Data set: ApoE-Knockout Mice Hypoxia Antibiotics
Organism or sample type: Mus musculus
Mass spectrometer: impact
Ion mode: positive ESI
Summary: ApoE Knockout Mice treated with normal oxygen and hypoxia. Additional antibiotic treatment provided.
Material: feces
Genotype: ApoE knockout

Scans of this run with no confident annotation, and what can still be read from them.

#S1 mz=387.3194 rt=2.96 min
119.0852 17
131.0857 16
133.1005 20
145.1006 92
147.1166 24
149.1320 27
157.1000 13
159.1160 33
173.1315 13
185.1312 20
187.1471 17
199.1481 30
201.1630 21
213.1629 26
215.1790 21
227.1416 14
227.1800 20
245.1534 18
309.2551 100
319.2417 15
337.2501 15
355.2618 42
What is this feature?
Fragments with one fitting formula: 173.1315 C13H17+, 159.1160 C12H15+, 157.1000 C12H13+, 149.1320 C11H17+, 147.1166 C11H15+, 145.1006 C11H13+, 133.1005 C10H13+, 131.0857 C10H11+, 119.0852 C9H11+.

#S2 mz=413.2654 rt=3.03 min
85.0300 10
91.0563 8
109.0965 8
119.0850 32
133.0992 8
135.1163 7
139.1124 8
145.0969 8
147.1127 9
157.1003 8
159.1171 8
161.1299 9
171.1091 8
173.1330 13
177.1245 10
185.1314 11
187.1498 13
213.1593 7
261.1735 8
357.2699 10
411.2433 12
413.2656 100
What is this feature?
Ion formula probably C24H38NaO4+.

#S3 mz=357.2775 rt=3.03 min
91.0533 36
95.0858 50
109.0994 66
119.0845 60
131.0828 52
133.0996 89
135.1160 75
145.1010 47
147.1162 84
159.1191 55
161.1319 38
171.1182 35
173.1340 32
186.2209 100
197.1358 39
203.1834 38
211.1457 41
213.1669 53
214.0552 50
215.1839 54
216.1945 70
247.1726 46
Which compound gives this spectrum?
Ion formula probably C24H37O2+.

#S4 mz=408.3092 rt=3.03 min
119.0848 29 C9H11+
131.0849 18 C10H11+
145.1009 53 C11H13+
147.1160 61 C11H15+
149.1341 18
159.1154 38 C12H15+
161.1307 32 C12H17+
171.1167 19 C13H15+
173.1301 26
199.1474 22 C15H19+
213.1629 28 C16H21+
215.1801 29
229.1561 23
245.1500 20
309.2573 61 C23H33+
310.2645 21 C23H34+•
325.2526 54 C23H33O+
337.2505 28 C24H33O+
353.2447 22
355.2611 100 C24H35O2+
356.2643 29
371.2615 26
What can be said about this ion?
Likely 7alpha-hydroxy-3-oxo-5beta-cholan-24-oate, CC(CCC(=O)O)C1CCC2C3C(O)CC4CC(=O)CCC4(C)C3CCC12C or a close isomer (C24H38O4, [M+NH4]+). Class: Steroids and steroid derivatives. This scan alone may not settle the call.
Structure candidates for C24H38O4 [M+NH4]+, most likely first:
7alpha-hydroxy-3-oxo-5beta-cholan-24-oate, CC(CCC(=O)O)C1CCC2C3C(O)CC4CC(=O)CCC4(C)C3CCC12C 35%
CC(CCC(=O)O)C1CCC2C3CC(=O)C4CC(O)CCC4(C)C3CCC12C 11%
3alpha,12beta-Dihydroxy-5beta-chol-9(11)-en-24-oic Acid, CC(CCC(=O)O)C1CCC2C3CCC4CC(O)CCC4(C)C3=CC(O)C12C 7%
3beta-Hydroxy-11-oxo-5beta-cholan-24-oic Acid, CC(CCC(=O)O)C1CCC2C3CCC4CC(O)CCC4(C)C3C(=O)CC12C 4%
other 43%

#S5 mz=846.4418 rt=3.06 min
107.0845 4
119.0848 100 C9H11+
120.0888 10
129.0531 8 C6H9O3+
135.0800 46 C9H11O+
136.0838 4
147.0648 5 C6H11O4+
281.1380 30 C15H21O5+
282.1411 4
415.2100 68 C24H31O6+
416.2138 19
417.2162 4
437.1919 14 C26H29O6+
Annotation?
Ion formula probably C48H64NO12+. Another ion of the same compound would help confirm this.

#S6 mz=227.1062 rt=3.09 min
91.0525 20
115.0538 15 C9H7+
121.0640 43 C8H9O+
128.0600 14
141.0673 17
149.0606 25
152.0609 51 C12H8+•
165.0694 100 C13H9+
166.0769 68 C13H10+•
167.0844 59 C13H11+
169.0643 17 C12H9O+
176.0613 38 C14H8+•
177.0682 52 C14H9+
178.0776 36 C14H10+•
179.0819 23
183.0817 17
184.0855 18
194.0713 75 C14H10O+•
195.0784 30 C14H11O+
211.0725 36
212.0831 23 C14H12O2+•
227.1076 18 C15H15O2+ (precursor)
Best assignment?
[M+H]+ of C15H14O2; best candidate, uncertain: Pinosylvin methyl ether, COc1cc(O)cc(C=Cc2ccccc2)c1.
Structure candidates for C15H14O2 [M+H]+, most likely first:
Pinosylvin methyl ether, COc1cc(O)cc(C=Cc2ccccc2)c1 62%
5-methoxy-2-[(E)-2-phenylethenyl]phenol, COc1ccc(C=Cc2ccccc2)c(O)c1 6%
other 32%

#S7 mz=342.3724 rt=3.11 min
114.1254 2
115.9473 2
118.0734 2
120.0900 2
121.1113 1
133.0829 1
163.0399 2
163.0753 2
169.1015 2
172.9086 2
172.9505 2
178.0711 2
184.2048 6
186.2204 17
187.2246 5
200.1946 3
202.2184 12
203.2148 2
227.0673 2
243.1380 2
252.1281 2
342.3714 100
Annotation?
Ion formula probably C22H48NO+. This scan alone may not settle the call.

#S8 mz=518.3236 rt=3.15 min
104.1053 21
124.9990 4 C2H6O4P+
184.0728 100 C5H15NO4P+
185.0755 7
311.2558 4
516.3005 5
Annotation?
A weak lead: LPC 18:3, C26H48NO7P, [M+H]+. This scan alone may not settle the call.

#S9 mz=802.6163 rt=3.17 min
135.1181 3
184.0716 6
193.1231 5
215.1680 3
221.1544 4
257.2245 3
275.1953 3
339.2625 6
355.2633 14 C24H35O2+
357.2774 100 C24H37O2+
358.2831 38
359.2861 5
373.2716 6 C24H37O3+
375.2859 6 C24H39O3+
407.2342 3
407.2781 4
410.2567 4
410.3261 16 C24H44NO4+
411.3302 6
467.2639 4
Identity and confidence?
Likely ChenoDeoxyCholic acid, CC(CCC(=O)O)C1CCC2C3C(O)CC4CC(O)CCC4(C)C3CCC12C or a close isomer (C24H40O4, [2M+NH4]+). Class: Steroids and steroid derivatives. Another ion of the same compound would help confirm this.

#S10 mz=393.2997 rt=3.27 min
95.0842 14 C7H11+
107.0851 20 C8H11+
109.1022 18
133.0992 28
135.1163 15 C10H15+
145.1010 22 C11H13+
147.1166 25 C11H15+
149.1315 22 C11H17+
159.1165 33 C12H15+
161.1324 24 C12H17+
167.1071 15
173.1315 15 C13H17+
175.1483 23 C13H19+
189.1617 19
195.1402 19
207.1349 16
215.1800 42
247.1690 19 C16H23O2+
261.1857 21
355.2637 16
357.2773 100 C24H37O2+
358.2821 24
Which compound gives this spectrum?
[M+H]+ of C24H40O4; a weak lead is Deoxycholic acid, CC(CCC(=O)O)C1CCC2C3CCC4CC(O)CCC4(C)C3CC(O)C12C or something close to it. Class: Steroids and steroid derivatives.
Structure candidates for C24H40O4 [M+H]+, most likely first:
Deoxycholic acid, CC(CCC(=O)O)C1CCC2C3CCC4CC(O)CCC4(C)C3CC(O)C12C 37%
Hyodeoxycholic acid, CC(CCC(=O)O)C1CCC2C3CC(O)C4CC(O)CCC4(C)C3CCC12C 11%
ChenoDeoxyCholic acid, CC(CCC(=O)O)C1CCC2C3C(O)CC4CC(O)CCC4(C)C3CCC12C 11%
CC(CCC(=O)O)C1CCC2C3CCC4CC(O)CCC4(C)C3C(O)CC12C 4%
other 37%

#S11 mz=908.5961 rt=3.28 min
104.1062 29 C5H14NO+
105.1087 4
184.0708 7
357.2806 5
457.2326 53
458.2356 14
516.3053 100
517.3074 27
518.3160 7
520.3318 5 C24H52NNaO7P+
Identity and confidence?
Ion formula probably C48H88NNaO11P+. Another ion of the same compound would help confirm this.

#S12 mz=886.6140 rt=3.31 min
104.1060 27 C5H14NO+
105.1099 7
136.0838 7
146.9833 8 C4H4O4P+
162.0297 8 C5H9NO3P+
184.0737 56 C12H10NO+
258.1072 8
267.0912 7
337.2614 7
413.2818 9
476.3175 18
477.2306 8
482.3207 7 C23H49NO7P+
483.2408 10
494.3222 100 C24H49NO7P+
495.1690 8
495.3252 24
496.3272 10
497.2507 7 C22H42O10P+
497.3242 13
504.3062 11 C25H47NO7P+
542.3241 8 C28H49NO7P+
Annotation?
Ion formula probably C48H89NO11P+.

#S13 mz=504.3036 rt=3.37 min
86.0944 8
91.0548 4
104.1055 17 C5H14NO+
108.0498 4
124.9985 8
133.1009 4
137.0505 4
146.9812 10 C2H5NaO4P+
161.0993 4
165.0925 6
184.0165 4
184.0722 100
255.1664 4
264.2661 5
299.2587 13
339.2603 8
364.2387 4
445.2302 21 C20H39NaO7P+
446.2352 7
463.2594 5
485.3614 9
501.3492 5
Best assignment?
Ion formula probably C23H48NNaO7P+.

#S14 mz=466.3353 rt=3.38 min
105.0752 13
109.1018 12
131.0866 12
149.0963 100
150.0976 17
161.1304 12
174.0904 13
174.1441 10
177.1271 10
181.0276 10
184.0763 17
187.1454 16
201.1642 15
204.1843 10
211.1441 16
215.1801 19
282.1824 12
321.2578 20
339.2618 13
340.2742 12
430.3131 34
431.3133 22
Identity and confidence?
Ion formula probably C27H48NO3S+. This scan alone may not settle the call.

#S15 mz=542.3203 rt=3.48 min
104.1064 33 C5H14NO+
109.0984 6
117.0737 4
124.9973 7
136.0770 4
145.0655 6
146.9811 23 C2H5NaO4P+
150.0520 5 C6H9NNaO2+
165.0932 12
184.0730 68
187.1114 8 C13H15O+
197.1309 5 C15H17+
243.0543 4
249.1805 4 C14H26NaO2+
266.2785 5
295.2484 5
321.2619 5
337.2759 8
483.2469 100 C23H41NaO7P+
484.2478 16
487.2386 5
542.3161 11 C26H50NNaO7P+ (precursor)
What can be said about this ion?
Likely the lipid LPC 18:2 (C26H50NO7P, [M+Na]+).

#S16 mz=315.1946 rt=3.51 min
117.0669 10
131.0834 9
143.0831 7
145.0672 16
147.0802 16 C10H11O+
149.0965 6
155.0860 7
157.0648 10 C11H9O+
159.1141 12
171.0820 30
171.1152 10 C13H15+
173.0937 7
175.1138 8
179.0864 7
185.1327 6 C14H17+
187.1109 100 C13H15O+
188.1159 22
199.1113 20 C14H15O+
209.1326 14 C16H17+
213.1282 37
227.1444 7
315.1933 7 C20H27O3+ (precursor)
What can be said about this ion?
[M+H]+ of C20H26O3; a weak lead is CC(C)c1ccc2c(c1)C(=O)CC1C(C)(C(=O)O)CCCC21C or something close to it. This scan alone may not settle the call.
Structure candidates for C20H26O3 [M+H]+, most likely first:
CC(C)c1ccc2c(c1)C(=O)CC1C(C)(C(=O)O)CCCC21C 42%
CCc1c(C)ccc2c1C(=O)CC1C(C)(C(=O)O)CCCC21C 4%
other 54%

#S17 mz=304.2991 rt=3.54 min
81.0695 3
90.9565 4
91.0535 69 C7H7+
92.0584 6
98.9832 5
124.9953 5
133.0876 3
134.0985 3
163.0047 3
165.0809 4
194.0752 3
212.1918 5
212.2359 100 C14H30N+
213.2400 19
214.2432 3
254.2764 4
304.2984 47 C21H38N+ (precursor)
Which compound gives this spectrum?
Ion formula C21H38N+; adduct and structure open. Class: Benzene and substituted derivatives. This scan alone may not settle the call.

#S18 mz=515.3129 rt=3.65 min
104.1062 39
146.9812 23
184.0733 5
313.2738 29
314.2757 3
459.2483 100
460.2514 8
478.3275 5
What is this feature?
Losses from the precursor: C4H8 to 459.2483. Fragments with one fitting formula: 104.1062 C5H14NO+.

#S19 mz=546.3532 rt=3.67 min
86.0969 3
104.1050 9
124.9989 5 C2H6O4P+
146.9814 26
184.0730 100 C5H15NO4P+
185.0737 4
339.2877 19 C21H39O3+
340.2917 7
485.2615 15
486.2664 5
544.3391 4
546.3505 5 C28H53NO7P+ (precursor)
What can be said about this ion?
A weak lead: LPC 20:3, C28H52NO7P, [M+H]+.

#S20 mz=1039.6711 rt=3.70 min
104.1061 13 C5H14NO+
105.1072 3
146.9819 6
184.0731 100 C5H15NO4P+
339.2844 6
459.2495 15
485.2630 21
486.2659 6
496.3425 11
518.3194 42
519.3251 10
520.3308 3
522.3535 26
523.3601 5
534.5256 4
544.3341 52
545.3391 15
546.3513 7
1039.6689 11 C52H101N2O14P2+ (precursor)
Which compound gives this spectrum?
Likely the lipid LPC 18:2 (C26H50NO7P, [2M+H]+). Another ion of the same compound would help confirm this.

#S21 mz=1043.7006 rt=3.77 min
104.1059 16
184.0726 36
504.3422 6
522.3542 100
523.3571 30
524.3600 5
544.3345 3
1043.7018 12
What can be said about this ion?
Ion formula C52H105N2O14P2+; adduct and structure open. Some main peaks are unassigned, so the spectrum may be mixed.

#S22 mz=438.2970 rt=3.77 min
84.0778 8
98.9791 7
132.0580 8
154.9979 7
157.0771 7
161.1261 8
164.9809 7
165.0909 7 C10H13O2+
173.0866 8
175.1257 7
184.0693 17
203.1420 7 C14H19O+
225.1628 8 C17H21+
239.1827 8
249.1708 7
266.2817 100 C18H36N+
267.2848 26
284.2931 7 C18H38NO+
337.1766 7 C15H30O6P+
364.2574 7 C18H39NO4P+
381.6778 7
402.1905 7
Which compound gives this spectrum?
A weak lead: LPE O-16:1, C21H44NO6P, [M+H]+.
